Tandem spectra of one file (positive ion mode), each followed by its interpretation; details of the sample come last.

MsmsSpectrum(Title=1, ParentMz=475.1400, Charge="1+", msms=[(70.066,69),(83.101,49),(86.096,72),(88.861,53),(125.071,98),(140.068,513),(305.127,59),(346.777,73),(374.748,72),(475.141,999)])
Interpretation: Small ions: 86.096 C5H12N+, 70.066 C4H8N+. Observed at 0.8 min.

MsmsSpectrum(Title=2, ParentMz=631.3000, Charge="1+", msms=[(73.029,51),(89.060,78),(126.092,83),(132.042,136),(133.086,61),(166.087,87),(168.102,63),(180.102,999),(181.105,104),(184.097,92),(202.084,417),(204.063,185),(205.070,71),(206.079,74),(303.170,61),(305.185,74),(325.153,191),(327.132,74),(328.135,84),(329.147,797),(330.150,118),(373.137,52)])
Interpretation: Small ions: 126.092 C7H12NO+, 89.060 C4H9O2+, 73.029 C3H5O2+. Observed at 3.6 min.

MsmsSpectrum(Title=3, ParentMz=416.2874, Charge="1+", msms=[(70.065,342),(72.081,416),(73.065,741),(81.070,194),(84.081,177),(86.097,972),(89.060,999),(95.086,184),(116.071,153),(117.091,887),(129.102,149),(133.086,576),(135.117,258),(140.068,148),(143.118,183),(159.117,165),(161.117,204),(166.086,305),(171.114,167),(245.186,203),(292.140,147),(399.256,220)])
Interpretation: Best ion formula, uncertain: C18H42NO9+. A better scan would help confirm this. Observed at 2.6 min.
Peaks:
- 73.065 C4H9O+
- 81.070 C6H9+
- 89.060 C4H9O2+
- 95.086 C7H11+
- 117.091 C6H13O2+
- 133.086 C6H13O3+
- 135.117 C10H15+
- 159.117 C12H15+
- 161.117 C8H17O3+
- 166.086 C9H12NO2+

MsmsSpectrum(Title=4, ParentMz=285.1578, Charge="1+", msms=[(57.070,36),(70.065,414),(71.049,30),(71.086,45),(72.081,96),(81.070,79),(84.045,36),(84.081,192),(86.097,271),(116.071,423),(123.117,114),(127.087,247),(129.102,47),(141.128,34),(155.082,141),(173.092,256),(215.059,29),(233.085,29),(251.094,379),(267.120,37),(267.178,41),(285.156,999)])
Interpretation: Small ions: 141.128 C9H17O+, 123.117 C9H15+, 116.071 C5H10NO2+, 86.097 C5H12N+, 84.081 C5H10N+, 84.045 C4H6NO+, 81.070 C6H9+, 72.081 C4H10N+, 71.086 C5H11+, 71.049 C4H7O+, 70.065 C4H8N+, 57.070 C4H9+. Often a marker: 86.097 (leucine or isoleucine immonium), 84.081 (lysine or pipecolate immonium), 70.065 (proline immonium); isomers are possible. Tentative formulas, best first: C17H21N2O2+ 0.25. Observed at 1.4 min.

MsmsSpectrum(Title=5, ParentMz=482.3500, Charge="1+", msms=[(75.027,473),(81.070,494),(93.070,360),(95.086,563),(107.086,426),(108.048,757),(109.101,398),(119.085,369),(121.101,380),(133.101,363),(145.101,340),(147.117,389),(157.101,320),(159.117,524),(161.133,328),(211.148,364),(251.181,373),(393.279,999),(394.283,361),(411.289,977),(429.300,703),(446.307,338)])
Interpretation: Composition C27H48NO6+; not identified further. A better scan would help confirm this. Observed at 3.7 min.
Peaks:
- 81.070 C6H9+
- 93.070 C7H9+
- 95.086 C7H11+
- 107.086 C8H11+
- 109.101 C8H13+
- 119.085 C9H11+
- 121.101 C9H13+
- 133.101 C10H13+
- 145.101 C11H13+
- 147.117 C11H15+
- 157.101 C12H13+
- 159.117 C12H15+
- 161.133 C12H17+
- 211.148 C16H19+
- 251.181 C19H23+
- 393.279 C27H37O2+
- 411.289 C27H39O3+
- 429.300 C27H41O4+

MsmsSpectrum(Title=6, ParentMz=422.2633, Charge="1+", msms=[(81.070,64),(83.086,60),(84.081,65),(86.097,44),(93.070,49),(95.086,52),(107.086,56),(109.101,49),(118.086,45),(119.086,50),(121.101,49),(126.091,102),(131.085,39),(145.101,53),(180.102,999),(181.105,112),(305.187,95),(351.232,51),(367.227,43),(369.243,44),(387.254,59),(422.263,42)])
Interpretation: Small ions: 145.101 C11H13+, 119.086 C9H11+, 107.086 C8H11+, 95.086 C7H11+, 84.081 C5H10N+, 83.086 C6H11+, 81.070 C6H9+. Tentative formulas, best first: C22H36N3O5+ 0.09. Observed at 2.9 min.

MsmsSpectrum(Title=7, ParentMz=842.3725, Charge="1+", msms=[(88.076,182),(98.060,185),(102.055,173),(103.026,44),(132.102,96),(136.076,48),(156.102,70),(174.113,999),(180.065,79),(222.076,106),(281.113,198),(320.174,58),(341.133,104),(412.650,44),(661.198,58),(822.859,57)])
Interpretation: Small ions: 102.055 C4H8NO2+, 88.076 C4H10NO+. Observed at 0.9 min.

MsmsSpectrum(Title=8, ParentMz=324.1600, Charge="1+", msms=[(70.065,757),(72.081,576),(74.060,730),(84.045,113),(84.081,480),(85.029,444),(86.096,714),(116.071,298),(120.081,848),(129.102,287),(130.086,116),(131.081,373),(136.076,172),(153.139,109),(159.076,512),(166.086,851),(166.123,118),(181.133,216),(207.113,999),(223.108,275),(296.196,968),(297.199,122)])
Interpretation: Small ions: 159.076 C6H11N2O3+, 153.139 C9H17N2+, 131.081 C5H11N2O2+, 120.081 C8H10N+, 116.071 C5H10NO2+, 86.096 C5H12N+, 85.029 C4H5O2+, 84.081 C5H10N+, 84.045 C4H6NO+, 74.060 C3H8NO+, 72.081 C4H10N+, 70.065 C4H8N+. Often a marker: 120.081 (phenylalanine immonium), 86.096 (leucine or isoleucine immonium), 84.081 (lysine or pipecolate immonium); isomers are possible. Observed at 1.5 min.

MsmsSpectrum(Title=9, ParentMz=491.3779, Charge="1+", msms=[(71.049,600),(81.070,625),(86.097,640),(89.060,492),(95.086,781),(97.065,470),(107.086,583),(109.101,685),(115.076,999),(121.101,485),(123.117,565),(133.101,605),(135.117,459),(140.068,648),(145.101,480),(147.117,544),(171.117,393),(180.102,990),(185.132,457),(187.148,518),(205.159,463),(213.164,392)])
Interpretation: Small ions: 171.117 C13H15+, 147.117 C11H15+, 145.101 C11H13+, 135.117 C10H15+, 133.101 C10H13+, 123.117 C9H15+, 121.101 C9H13+, 109.101 C8H13+, 107.086 C8H11+, 95.086 C7H11+, 89.060 C4H9O2+, 86.097 C5H12N+, 81.070 C6H9+, 71.049 C4H7O+. Often a marker: 89.060 (polyethylene glycol unit), 86.097 (leucine or isoleucine immonium); isomers are possible. Observed at 3.0 min.

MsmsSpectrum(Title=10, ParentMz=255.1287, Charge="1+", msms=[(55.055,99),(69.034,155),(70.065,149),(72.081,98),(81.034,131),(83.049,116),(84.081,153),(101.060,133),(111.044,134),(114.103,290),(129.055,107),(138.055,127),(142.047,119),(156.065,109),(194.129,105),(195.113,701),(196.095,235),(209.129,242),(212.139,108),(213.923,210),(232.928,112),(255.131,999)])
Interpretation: Small ions: 84.081 C5H10N+, 72.081 C4H10N+, 70.065 C4H8N+, 55.055 C4H7+. Often a marker: 84.081 (lysine or pipecolate immonium), 70.065 (proline immonium); isomers are possible. Observed at 0.7 min.

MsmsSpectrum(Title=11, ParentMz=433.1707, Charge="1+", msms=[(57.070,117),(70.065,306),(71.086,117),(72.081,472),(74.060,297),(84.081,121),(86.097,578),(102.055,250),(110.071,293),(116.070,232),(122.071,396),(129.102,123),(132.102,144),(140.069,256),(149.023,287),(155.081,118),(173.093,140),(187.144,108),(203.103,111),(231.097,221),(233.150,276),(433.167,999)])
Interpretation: Small ions: 116.070 C5H10NO2+, 102.055 C4H8NO2+, 86.097 C5H12N+, 84.081 C5H10N+, 74.060 C3H8NO+, 72.081 C4H10N+, 71.086 C5H11+, 70.065 C4H8N+, 57.070 C4H9+. Often a marker: 86.097 (leucine or isoleucine immonium), 84.081 (lysine or pipecolate immonium), 70.065 (proline immonium); isomers are possible. Observed at 1.5 min.

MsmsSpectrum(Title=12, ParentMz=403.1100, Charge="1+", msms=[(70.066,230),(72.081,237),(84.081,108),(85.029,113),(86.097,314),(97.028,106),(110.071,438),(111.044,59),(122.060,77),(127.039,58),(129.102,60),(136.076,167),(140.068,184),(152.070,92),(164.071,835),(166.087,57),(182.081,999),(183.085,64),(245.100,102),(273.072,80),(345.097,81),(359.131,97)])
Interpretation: Small ions: 122.060 C7H8NO+, 86.097 C5H12N+, 85.029 C4H5O2+, 84.081 C5H10N+, 72.081 C4H10N+, 70.066 C4H8N+. Often a marker: 86.097 (leucine or isoleucine immonium), 70.066 (proline immonium); isomers are possible. Tentative formulas, best first: C14H19N4O10+ 0.31. Observed at 0.6 min.

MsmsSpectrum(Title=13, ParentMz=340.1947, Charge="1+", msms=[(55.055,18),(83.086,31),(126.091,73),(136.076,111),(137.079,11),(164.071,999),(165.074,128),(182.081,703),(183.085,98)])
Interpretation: Tentative formulas, best first: C18H30NO3S+ 0.80; C14H30NO8+ 0.11. If right, neutral C18H29NO3S, [M+H]+. Assuming C18H30NO3S+: main product ions: 182.081 C9H12NO3+, 164.071 C9H10NO2+, 136.076 C8H10NO+, 126.091 C7H12NO+. Observed at 2.9 min.

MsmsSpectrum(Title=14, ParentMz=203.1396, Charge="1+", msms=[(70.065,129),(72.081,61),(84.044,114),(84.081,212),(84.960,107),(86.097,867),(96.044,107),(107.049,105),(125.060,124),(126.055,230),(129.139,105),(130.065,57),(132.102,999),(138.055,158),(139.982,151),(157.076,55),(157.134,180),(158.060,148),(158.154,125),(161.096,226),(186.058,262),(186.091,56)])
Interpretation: Ion C9H19N2O3+, likely [M+H]+ of C9H18N2O3; structure open. Class: Carboxylic acids and derivatives. Observed at 1.4 min.
Peaks:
- 70.065 C4H8N+
- 72.081 C4H10N+
- 84.044 C4H6NO+
- 84.081 C5H10N+
- 86.097 C5H12N+
- 96.044 C5H6NO+
- 107.049 C7H7O+
- 125.060 C7H9O2+
- 126.055 C6H8NO2+
- 129.139 C7H17N2+
- 132.102 C6H14NO2+
- 157.134 C8H17N2O+
Ranked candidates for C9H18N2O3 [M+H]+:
- Ala-Ile, CCC(C)C(NC(=O)C(C)N)C(=O)O: 0.15
- Ala-Leu, CC(C)CC(NC(=O)C(C)N)C(=O)O: 0.12
- something else: 0.73

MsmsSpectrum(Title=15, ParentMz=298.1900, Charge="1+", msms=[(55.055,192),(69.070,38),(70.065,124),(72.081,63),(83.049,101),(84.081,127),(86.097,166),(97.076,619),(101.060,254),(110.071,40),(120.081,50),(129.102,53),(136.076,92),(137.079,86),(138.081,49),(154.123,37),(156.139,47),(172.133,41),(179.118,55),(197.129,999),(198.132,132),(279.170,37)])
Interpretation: Small ions: 120.081 C8H10N+, 97.076 C5H9N2+, 86.097 C5H12N+, 84.081 C5H10N+, 72.081 C4H10N+, 70.065 C4H8N+, 55.055 C4H7+. Often a marker: 86.097 (leucine or isoleucine immonium); isomers are possible. Observed at 1.7 min.

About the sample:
Species: Rattus norvegicus
Acquired on: Q Exactive
Sample metadata: material: feces
Dataset: ONR RatStudy
